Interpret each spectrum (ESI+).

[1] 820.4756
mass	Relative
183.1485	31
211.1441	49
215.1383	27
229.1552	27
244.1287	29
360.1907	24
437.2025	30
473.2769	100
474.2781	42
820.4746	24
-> No formula scored well. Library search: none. Retention 335 s.

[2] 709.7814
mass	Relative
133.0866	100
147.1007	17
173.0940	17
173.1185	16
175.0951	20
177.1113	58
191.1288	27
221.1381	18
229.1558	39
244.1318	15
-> Small ions: 133.0866 C6H13O3+. No formula scored well. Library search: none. Retention 394 s.

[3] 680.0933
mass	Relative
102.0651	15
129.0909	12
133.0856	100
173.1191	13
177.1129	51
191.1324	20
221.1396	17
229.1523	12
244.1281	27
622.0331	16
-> Small ions: 129.0909 C7H13O2+. No formula scored well. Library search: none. Retention 396 s.

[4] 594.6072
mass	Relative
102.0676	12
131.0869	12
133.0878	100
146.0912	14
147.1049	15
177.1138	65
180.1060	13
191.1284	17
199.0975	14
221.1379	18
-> No formula scored well. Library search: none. Retention 409 s.

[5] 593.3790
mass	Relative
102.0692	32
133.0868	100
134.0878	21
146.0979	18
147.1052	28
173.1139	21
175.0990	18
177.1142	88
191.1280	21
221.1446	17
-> Small ions: 133.0868 C6H13O3+. No formula scored well. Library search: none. Retention 410 s.

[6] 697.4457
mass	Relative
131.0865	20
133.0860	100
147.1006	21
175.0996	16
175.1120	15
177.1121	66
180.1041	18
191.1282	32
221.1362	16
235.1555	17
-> Small ions: 133.0860 C6H13O3+. No formula scored well. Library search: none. Retention 411 s.

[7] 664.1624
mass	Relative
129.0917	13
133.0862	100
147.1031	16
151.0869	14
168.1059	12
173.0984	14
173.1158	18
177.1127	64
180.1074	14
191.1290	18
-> Small ions: 151.0869 C8H11N2O+, 133.0862 C6H13O3+, 129.0917 C7H13O2+. No formula scored well. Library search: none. Retention 412 s.

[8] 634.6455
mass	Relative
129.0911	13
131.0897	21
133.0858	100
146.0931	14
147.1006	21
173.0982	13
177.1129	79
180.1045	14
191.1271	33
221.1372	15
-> Small ions: 129.0911 C7H13O2+. No formula scored well. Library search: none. Retention 422 s.

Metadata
Organism or sample type: Staphylococcus aureus
Mass spectrometer: maXis
Extract: methanol-water (4:1)
Material: culture XAD16 extract
Treatment: monoculture
Setting: anaerobic
Strain: JE2
Method: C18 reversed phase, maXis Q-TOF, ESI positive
Medium: BHI with XAD16
Study: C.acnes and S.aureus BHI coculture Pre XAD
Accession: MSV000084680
